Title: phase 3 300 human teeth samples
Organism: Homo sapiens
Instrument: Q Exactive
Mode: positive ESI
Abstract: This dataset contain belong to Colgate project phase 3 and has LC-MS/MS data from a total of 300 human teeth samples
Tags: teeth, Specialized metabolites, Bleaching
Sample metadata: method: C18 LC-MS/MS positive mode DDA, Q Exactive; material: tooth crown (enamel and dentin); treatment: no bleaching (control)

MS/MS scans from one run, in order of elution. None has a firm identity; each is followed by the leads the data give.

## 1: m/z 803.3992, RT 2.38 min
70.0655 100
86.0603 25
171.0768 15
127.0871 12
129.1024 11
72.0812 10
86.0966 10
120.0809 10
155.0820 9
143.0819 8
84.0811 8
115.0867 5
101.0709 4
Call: Fragments with one fitting formula: 171.0768 C7H11N2O3+, 155.0820 C7H11N2O2+, 143.0819 C6H11N2O2+, 129.1024 C6H13N2O+, 127.0871 C6H11N2O+, 120.0809 C8H10N+, 86.0966 C5H12N+, 86.0603 C4H8NO+, 84.0811 C5H10N+, 72.0812 C4H10N+, 70.0655 C4H8N+.

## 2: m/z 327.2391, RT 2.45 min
86.0966 100 C5H12N+
199.1812 75 C11H23N2O+
227.1757 33 C12H23N2O2+
112.1124 21 C7H14N+
225.1968 11 C13H25N2O+
200.1846 5
Call: Best ion formula, uncertain: C16H31N4O3+.

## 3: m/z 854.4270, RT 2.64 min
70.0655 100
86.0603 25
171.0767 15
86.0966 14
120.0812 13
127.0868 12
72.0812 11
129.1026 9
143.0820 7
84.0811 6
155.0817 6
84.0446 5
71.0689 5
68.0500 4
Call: Fragments with one fitting formula: 171.0767 C7H11N2O3+, 155.0817 C7H11N2O2+, 143.0820 C6H11N2O2+, 129.1026 C6H13N2O+, 127.0868 C6H11N2O+, 120.0812 C8H10N+, 86.0966 C5H12N+, 86.0603 C4H8NO+, 84.0811 C5H10N+, 84.0446 C4H6NO+, 72.0812 C4H10N+, 70.0655 C4H8N+.

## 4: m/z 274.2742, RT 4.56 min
274.2744 100 precursor
212.2377 13 C14H30N+
256.2641 4 C16H34NO+
88.0756 3 C4H10NO+
106.0864 3 C4H12NO2+
95.0853 1 C7H11+
121.1016 1 C9H13+
57.0705 1 C4H9+
97.0650 1 C6H9O+
99.0805 1 C6H11O+
142.9046 1
64.9556 1
Call: [M+H]+ of C16H35NO2; a weak lead is Lauryldiethanolamine, CCCCCCCCCCCCN(CCO)CCO or something close to it.
Possible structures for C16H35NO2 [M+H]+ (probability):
- Lauryldiethanolamine, CCCCCCCCCCCCN(CCO)CCO: 0.67
- not listed: 0.33

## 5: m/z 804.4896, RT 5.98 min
105.0701 100 C8H9+
89.0599 88
147.0807 52 C10H11O+
133.0862 45
225.1277 37 C16H17O+
121.0650 26 C8H9O+
149.0965 14 C10H13O+
87.0440 14 C4H7O2+
131.0859 10 C10H11+
177.1136 7
223.1118 6 C16H15O+
249.1278 5 C18H17O+
106.0735 5
165.0911 5 C10H13O2+
251.1433 5 C18H19O+
Call: C44H70NO12+; most likely C44H66O12 as [M+NH4]+. No structure assigned.

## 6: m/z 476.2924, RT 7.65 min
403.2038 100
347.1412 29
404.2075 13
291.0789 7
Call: Ranked ion formulas (unconfirmed): C27H43NO4P+ (score 0.82, explains 68%). Under C27H43NO4P+: peaks explained: 403.2038 C23H32O4P+, 347.1412 C19H24O4P+, 291.0789 C15H16O4P+.

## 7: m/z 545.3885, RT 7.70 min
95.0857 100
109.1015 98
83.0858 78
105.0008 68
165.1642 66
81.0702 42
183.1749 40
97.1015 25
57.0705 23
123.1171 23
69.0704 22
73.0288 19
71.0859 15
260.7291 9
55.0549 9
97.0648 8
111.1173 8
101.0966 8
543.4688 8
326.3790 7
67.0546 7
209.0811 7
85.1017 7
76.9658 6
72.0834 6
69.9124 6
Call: Fragments with one fitting formula: 165.1642 C12H21+, 123.1171 C9H15+, 111.1173 C8H15+, 109.1015 C8H13+, 101.0966 C6H13O+, 97.1015 C7H13+, 97.0648 C6H9O+, 95.0857 C7H11+, 85.1017 C6H13+, 83.0858 C6H11+, 81.0702 C6H9+, 73.0288 C3H5O2+, 71.0859 C5H11+, 69.0704 C5H9+, 67.0546 C5H7+, 57.0705 C4H9+, 55.0549 C4H7+. Ranked ion formulas (unconfirmed): C30H57O6S+ (score 0.23, explains 92%).

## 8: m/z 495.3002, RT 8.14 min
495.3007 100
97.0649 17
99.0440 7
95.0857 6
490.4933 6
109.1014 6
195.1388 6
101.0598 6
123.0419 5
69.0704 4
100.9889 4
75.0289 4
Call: Best ion formula, uncertain: C29H45NaO3P+. Another ion of the same compound would help confirm this.

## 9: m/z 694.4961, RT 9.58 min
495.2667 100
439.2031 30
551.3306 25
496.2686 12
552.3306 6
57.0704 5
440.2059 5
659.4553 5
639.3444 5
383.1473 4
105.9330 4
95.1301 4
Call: Fragments with one fitting formula: 57.0704 C4H9+. Ranked ion formulas (unconfirmed): C43H69NO4P+ (score 0.12, explains 52%).

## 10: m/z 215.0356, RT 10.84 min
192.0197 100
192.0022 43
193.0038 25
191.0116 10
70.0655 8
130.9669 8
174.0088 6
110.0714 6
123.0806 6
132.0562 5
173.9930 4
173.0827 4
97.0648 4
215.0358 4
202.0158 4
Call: Likely iron adduct ion: FeC6H13N3O2+.

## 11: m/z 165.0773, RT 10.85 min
125.0826 100
124.0873 18
150.1028 13
109.0762 7 C6H9N2+
149.0827 7
126.0861 6
Call: C7H9N4O+; most likely C7H8N4O as [M+H]+. No structure assigned.
